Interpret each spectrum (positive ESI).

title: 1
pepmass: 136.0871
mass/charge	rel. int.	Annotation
54.0343	0.13	C3H4N+
58.9007	0.05
66.0343	0.07	C4H4N+
66.9388	0.05
68.0497	0.26	C4H6N+
94.8986	0.07
95.0606	0.62	C5H7N2+
96.0684	0.12
109.0763	0.46	C6H9N2+
136.0870	1.00	C7H10N3+ (precursor)
Interpretation: Composition C7H10N3+; not identified further. A better scan would help confirm this. Observed at 1298 s.

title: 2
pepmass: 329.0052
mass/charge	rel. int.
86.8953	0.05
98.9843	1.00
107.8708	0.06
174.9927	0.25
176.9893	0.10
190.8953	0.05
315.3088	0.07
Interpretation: Tentative composition C9H19Cl3O4P+. What was isolated is the M+2 isotope of that ion. Observed at 1039 s.

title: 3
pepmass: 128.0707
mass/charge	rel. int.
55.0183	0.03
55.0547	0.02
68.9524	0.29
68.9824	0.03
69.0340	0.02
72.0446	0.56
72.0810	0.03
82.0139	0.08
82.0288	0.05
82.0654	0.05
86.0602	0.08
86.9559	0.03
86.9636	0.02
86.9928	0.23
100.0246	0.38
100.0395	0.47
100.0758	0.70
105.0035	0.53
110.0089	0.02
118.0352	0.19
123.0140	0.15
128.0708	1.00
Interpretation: Composition C6H10NO2+; not identified further. Observed at 269 s.

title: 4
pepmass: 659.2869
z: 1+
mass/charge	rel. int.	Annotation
192.0780	0.02	C11H12O3+•
319.3027	0.02
659.2859	1.00	C33H50NaO8P2+ (precursor)
Interpretation: [M+Na]+ of C33H50O8P2; best candidate, uncertain: CC(C)(C)c1ccc(OP2(=O)OCC3(CO2)COP(=O)(Oc2ccc(C(C)(C)C)cc2C(C)(C)C)OC3)c(C(C)(C)C)c1. Another ion of the same compound would help confirm this. Observed at 1172 s.

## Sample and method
Species: Camellia sinensis
Acquired on: Thermo Q-Exactive Focus
Preparation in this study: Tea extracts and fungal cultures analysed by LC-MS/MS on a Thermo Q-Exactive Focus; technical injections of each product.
Time: 1 years storage
Factory: China Tea (Yunnan) Tea Industry Co. Ltd Menghai Factory
Material: dark tea leaves
Treatment: Pu-erh tea
Study: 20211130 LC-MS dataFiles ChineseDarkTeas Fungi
Tags: Chinese dark teas, fungi
